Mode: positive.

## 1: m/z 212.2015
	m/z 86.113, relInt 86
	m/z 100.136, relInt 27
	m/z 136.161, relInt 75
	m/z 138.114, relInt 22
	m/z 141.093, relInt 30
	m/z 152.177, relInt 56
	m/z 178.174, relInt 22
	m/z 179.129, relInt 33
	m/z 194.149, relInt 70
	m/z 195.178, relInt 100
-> Tentative composition C13H26NO+. Much of the strong signal is not assigned to this ion. It comes off at 699 s.

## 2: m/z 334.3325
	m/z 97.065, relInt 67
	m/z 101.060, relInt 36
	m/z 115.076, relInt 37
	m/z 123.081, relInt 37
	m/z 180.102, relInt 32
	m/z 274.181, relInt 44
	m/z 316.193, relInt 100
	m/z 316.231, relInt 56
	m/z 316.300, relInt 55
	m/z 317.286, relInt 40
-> Tentative composition C19H44NO3+. Another ion of the same compound would help confirm this. It comes off at 680 s.

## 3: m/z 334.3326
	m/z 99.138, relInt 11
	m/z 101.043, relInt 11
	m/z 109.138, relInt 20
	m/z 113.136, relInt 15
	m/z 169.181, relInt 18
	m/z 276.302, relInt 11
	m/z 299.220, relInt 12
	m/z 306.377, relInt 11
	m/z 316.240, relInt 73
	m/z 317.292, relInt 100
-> Tentative composition C19H44NO3+. Another ion of the same compound would help confirm this. Much of the strong signal is not assigned to this ion. It comes off at 672 s.

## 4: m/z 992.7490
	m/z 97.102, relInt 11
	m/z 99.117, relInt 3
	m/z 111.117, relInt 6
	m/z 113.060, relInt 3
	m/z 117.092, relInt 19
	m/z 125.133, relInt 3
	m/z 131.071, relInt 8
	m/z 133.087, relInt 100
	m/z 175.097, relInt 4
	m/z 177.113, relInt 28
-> Ion C50H106NO17+, likely [M+NH4]+ of C50H102O17; structure open. It comes off at 676 s.
Candidates for C50H102O17 [M+NH4]+, with the chance of each: CCCCCCCCCCCCCCCCCCOCCOCCOCCOCCOCCOCCOCCOCCOCCOCCOCCOCCOCCOCCOCCOCCO 50%; CC(C)CCCCCCCCCCCCCCCOCCOCCOCCOCCOCCOCCOCCOCCOCCOCCOCCOCCOCCOCCOCCOCCO 5%; not listed 45%
Fragment ions: 97.102 C7H13+; 111.117 C8H15+; 117.092 C6H13O2+; 131.071 C6H11O3+; 133.087 C6H13O3+; 175.097 C8H15O4+; 177.113 C8H17O4+

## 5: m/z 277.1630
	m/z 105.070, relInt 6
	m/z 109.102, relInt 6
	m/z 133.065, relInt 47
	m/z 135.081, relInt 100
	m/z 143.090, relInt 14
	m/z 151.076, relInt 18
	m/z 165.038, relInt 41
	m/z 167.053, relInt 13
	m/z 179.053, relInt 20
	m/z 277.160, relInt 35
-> Tentative composition C17H25OS+. Another ion of the same compound would help confirm this. It comes off at 696 s.
Fragment ions: 105.070 C8H9+; 109.102 C8H13+; 133.065 C9H9O+; 135.081 C9H11O+; 143.090 C8H15S+; 165.038 C9H9OS+; 167.053 C9H11OS+; 179.053 C10H11OS+ loss of C7H14; 277.160 precursor

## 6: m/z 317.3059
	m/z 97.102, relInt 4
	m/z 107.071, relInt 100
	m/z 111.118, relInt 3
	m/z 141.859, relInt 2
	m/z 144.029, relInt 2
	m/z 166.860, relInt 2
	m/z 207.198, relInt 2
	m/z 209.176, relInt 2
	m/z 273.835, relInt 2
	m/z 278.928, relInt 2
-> Ion C19H41O3+, likely [M+H]+ of C19H40O3; structure open. It comes off at 671 s.
Fragment ions: 107.071 C4H11O3+

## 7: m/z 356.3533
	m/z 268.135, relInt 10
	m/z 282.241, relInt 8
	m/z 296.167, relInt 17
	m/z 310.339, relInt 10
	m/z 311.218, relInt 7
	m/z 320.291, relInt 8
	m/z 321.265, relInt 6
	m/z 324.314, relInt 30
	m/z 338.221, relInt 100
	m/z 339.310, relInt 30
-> Tentative composition C22H46NO2+. Much of the strong signal is not assigned to this ion. It comes off at 687 s.

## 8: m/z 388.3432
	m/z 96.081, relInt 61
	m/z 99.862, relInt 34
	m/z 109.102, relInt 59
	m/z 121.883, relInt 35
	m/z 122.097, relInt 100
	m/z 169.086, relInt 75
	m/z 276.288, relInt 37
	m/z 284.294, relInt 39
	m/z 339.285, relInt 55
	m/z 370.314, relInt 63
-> Ion formula C22H46NO4+; adduct and structure open. This scan alone may not settle the call. It comes off at 673 s.
Fragment ions: 109.102 C8H13+; 169.086 C9H13O3+; 284.294 C18H38NO+

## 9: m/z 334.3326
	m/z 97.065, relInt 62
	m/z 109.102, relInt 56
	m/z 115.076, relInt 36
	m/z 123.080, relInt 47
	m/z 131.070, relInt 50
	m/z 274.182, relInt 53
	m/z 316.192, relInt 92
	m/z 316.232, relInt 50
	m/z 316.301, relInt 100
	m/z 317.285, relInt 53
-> Tentative composition C19H44NO3+. Another ion of the same compound would help confirm this. It comes off at 671 s.

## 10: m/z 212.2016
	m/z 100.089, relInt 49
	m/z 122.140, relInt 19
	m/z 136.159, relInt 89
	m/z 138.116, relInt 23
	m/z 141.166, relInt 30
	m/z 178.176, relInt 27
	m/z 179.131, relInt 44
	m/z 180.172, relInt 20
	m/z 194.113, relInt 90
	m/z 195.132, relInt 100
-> Tentative composition C13H26NO+. Much of the strong signal is not assigned to this ion. It comes off at 692 s.

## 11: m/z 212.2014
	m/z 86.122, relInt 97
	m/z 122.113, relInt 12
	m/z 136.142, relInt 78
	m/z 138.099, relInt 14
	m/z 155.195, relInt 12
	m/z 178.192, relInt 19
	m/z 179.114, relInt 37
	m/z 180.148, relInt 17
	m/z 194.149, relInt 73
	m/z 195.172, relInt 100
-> Tentative composition C13H26NO+. Much of the strong signal is not assigned to this ion. It comes off at 683 s.

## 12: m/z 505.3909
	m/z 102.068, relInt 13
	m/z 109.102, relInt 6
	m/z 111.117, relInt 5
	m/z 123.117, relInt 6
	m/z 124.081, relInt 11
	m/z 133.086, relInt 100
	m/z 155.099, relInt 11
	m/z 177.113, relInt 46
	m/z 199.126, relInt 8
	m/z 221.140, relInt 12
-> Tentative composition C31H53O5+. It comes off at 677 s.
Fragment ions: 109.102 C8H13+; 111.117 C8H15+; 123.117 C9H15+

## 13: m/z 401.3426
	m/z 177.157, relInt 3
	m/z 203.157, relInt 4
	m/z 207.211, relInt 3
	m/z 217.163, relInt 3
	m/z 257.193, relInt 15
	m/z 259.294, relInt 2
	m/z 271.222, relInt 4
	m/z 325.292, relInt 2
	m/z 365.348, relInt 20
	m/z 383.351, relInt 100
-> Tentative composition C27H45O2+. Much of the strong signal is not assigned to this ion. It comes off at 702 s.

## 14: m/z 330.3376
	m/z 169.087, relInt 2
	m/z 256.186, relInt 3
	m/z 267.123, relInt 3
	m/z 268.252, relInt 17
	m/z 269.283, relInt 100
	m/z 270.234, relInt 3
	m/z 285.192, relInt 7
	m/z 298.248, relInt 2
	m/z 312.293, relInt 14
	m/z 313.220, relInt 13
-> Tentative composition C20H44NO2+. It comes off at 662 s.

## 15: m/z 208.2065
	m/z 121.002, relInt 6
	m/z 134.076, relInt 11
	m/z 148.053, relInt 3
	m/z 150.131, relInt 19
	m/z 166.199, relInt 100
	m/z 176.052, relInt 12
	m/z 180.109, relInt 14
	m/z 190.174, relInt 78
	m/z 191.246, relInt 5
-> Tentative composition C14H26N+. Much of the strong signal is not assigned to this ion. It comes off at 686 s.

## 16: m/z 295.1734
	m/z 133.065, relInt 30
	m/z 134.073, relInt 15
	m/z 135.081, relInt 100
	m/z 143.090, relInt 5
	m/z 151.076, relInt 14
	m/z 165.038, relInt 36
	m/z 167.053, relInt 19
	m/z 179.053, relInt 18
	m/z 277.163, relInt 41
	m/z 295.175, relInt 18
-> Tentative composition C17H27O2S+. It comes off at 688 s.
Fragment ions: 133.065 C9H9O+; 134.073 C9H10O+•; 135.081 C9H11O+; 143.090 C8H15S+; 151.076 C9H11O2+; 165.038 C9H9OS+; 167.053 C9H11OS+; 179.053 C10H11OS+; 277.163 C17H25OS+ loss of H2O; 295.175 precursor

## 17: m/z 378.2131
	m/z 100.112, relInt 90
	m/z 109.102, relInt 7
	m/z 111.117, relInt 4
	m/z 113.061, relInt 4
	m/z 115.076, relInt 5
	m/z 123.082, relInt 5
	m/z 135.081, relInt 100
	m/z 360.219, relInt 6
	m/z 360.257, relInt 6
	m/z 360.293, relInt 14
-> Tentative composition C17H32NO8+. The call may need more than this one scan. It comes off at 683 s.
Fragment ions: 109.102 C8H13+; 111.117 C8H15+; 113.061 C6H9O2+; 115.076 C6H11O2+; 123.082 C8H11O+; 135.081 C9H11O+

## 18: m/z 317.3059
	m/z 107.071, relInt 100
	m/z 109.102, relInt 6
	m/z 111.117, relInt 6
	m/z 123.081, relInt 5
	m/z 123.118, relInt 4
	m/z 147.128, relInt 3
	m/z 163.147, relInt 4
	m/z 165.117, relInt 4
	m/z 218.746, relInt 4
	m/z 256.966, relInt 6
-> Ion C19H41O3+, likely [M+H]+ of C19H40O3; structure open. It comes off at 679 s.
Fragment ions: 107.071 C4H11O3+; 109.102 C8H13+; 111.117 C8H15+; 123.118 C9H15+

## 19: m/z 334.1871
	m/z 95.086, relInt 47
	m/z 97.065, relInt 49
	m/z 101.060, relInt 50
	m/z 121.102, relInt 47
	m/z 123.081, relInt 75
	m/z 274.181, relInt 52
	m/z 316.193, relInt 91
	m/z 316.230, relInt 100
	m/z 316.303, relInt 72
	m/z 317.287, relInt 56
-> By mass alone: 121.102 C9H13+, 95.086 C7H11+. It comes off at 663 s.

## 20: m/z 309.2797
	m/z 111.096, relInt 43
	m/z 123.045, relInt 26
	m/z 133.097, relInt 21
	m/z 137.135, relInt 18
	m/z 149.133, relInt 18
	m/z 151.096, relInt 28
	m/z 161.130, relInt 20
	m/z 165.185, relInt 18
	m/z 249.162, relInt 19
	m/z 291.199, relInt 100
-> Tentative composition C20H37O2+. Much of the strong signal is not assigned to this ion. It comes off at 669 s.

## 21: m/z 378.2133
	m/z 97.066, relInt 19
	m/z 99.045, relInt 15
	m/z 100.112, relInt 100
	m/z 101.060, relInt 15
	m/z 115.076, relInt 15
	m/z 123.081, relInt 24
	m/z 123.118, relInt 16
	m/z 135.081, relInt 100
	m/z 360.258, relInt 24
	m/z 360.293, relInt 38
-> By mass alone: 123.118 C9H15+, 123.081 C8H11O+, 115.076 C6H11O2+, 100.112 C6H14N+, 99.045 C5H7O2+, 97.066 C6H9O+. It comes off at 699 s.

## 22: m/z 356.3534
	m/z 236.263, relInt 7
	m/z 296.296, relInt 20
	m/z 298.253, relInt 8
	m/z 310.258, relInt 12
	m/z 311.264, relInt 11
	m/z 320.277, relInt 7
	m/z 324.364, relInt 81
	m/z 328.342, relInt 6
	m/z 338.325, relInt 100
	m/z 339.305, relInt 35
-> Tentative composition C22H46NO2+. It comes off at 665 s.

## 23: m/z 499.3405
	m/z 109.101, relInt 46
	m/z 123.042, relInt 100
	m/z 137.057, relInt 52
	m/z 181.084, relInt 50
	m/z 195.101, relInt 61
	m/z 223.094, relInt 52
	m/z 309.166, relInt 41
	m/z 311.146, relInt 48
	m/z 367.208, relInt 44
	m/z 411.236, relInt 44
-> By mass alone: 109.101 C8H13+. It comes off at 691 s.

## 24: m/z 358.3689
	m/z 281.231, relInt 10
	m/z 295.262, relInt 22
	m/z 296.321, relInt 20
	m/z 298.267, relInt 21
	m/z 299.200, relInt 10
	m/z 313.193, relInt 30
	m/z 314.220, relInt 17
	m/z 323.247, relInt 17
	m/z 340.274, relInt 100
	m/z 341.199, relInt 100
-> Tentative composition C22H48NO2+. It comes off at 697 s.

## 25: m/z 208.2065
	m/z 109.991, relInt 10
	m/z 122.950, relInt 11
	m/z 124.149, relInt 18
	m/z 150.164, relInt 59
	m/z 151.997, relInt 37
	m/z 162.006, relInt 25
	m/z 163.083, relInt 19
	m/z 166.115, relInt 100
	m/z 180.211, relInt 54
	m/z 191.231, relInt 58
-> Tentative composition C14H26N+. This scan alone may not settle the call. Much of the strong signal is not assigned to this ion. It comes off at 678 s.

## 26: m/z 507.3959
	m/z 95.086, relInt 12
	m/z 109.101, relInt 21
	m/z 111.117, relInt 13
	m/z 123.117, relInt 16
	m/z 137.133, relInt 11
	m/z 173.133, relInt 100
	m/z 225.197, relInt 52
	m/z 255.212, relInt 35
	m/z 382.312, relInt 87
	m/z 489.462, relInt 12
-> Ion C33H51N2O2+, likely [M+H]+ of C33H50N2O2; structure open. It comes off at 675 s.
Candidates for C33H50N2O2 [M+H]+, with the chance of each: CC(C)c1ccc2c(c1)CCC1C(C)(C(=O)N(C(=O)NC3CCCCC3)C3CCCCC3)CCCC21C (in silico) 11%; CC(C=CC1=C(C)CCCC1(C)C)=CC=CC(C)=CC(=O)N(C(=O)NC1CCCCC1)C1CCCCC1 8%; not listed 81%
Fragment ions: 95.086 C7H11+; 109.101 C8H13+; 111.117 C8H15+; 123.117 C9H15+; 137.133 C10H17+; 173.133 C13H17+; 225.197 C13H25N2O+; 255.212 C19H27+; 382.312 C26H40NO+

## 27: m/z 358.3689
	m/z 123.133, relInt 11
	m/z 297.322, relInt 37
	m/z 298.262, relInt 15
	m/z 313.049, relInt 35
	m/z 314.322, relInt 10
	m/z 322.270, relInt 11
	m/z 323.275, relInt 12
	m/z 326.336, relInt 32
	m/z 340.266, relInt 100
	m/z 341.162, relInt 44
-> Tentative composition C22H48NO2+. It comes off at 690 s.

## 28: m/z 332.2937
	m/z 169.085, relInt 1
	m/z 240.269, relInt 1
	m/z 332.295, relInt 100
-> Tentative composition C20H39NNaO+. Another ion of the same compound would help confirm this. It comes off at 691 s.
Fragment ions: 240.269 C16H34N+ loss of C4H5NaO; 332.295 precursor

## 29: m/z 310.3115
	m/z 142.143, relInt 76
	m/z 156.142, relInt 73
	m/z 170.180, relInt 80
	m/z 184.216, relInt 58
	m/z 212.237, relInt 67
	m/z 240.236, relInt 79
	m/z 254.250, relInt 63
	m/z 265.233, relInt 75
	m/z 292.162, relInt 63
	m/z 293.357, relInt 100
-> Tentative composition C20H40NO+. Much of the strong signal is not assigned to this ion. It comes off at 695 s.

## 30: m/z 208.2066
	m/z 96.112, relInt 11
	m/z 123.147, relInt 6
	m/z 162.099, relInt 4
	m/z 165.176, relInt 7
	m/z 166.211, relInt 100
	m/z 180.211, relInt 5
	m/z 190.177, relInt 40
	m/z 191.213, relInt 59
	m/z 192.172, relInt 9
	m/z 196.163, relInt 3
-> Tentative composition C14H26N+. Much of the strong signal is not assigned to this ion. It comes off at 695 s.

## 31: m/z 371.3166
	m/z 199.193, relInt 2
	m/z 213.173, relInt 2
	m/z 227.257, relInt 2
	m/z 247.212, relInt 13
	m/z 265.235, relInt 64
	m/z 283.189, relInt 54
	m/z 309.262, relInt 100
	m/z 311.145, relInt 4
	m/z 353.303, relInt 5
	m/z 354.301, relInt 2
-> Ion formula C22H43O4+; adduct and structure open. This scan alone may not settle the call. Much of the strong signal is not assigned to this ion. It comes off at 671 s.

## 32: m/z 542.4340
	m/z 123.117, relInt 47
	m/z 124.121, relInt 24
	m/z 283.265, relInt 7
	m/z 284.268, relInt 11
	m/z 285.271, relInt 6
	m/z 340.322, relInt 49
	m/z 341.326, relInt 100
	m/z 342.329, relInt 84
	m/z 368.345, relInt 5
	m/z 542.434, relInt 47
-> Ion C31H58NO6+, likely [M+H]+ of C31H57NO6; structure open. The selected precursor is its M+2 isotope peak. It comes off at 694 s.

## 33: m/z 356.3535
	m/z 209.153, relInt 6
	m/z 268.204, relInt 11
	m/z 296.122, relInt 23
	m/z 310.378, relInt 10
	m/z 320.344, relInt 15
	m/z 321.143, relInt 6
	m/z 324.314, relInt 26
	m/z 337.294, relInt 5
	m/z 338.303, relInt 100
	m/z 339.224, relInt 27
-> Tentative composition C22H46NO2+. Much of the strong signal is not assigned to this ion. It comes off at 695 s.

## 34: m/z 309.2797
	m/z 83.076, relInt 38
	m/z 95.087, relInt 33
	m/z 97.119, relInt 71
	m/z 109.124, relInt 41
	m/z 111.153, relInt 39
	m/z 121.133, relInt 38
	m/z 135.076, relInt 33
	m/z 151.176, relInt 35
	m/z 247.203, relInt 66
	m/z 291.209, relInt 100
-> Tentative composition C20H37O2+. Much of the strong signal is not assigned to this ion. It comes off at 677 s.

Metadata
Source: Homo sapiens
Acquired on: LTQ Orbitrap Velos
Material: cells
Time: 24 h
Treatment: mock infection
Strain: HEK293T-ACE2
Title: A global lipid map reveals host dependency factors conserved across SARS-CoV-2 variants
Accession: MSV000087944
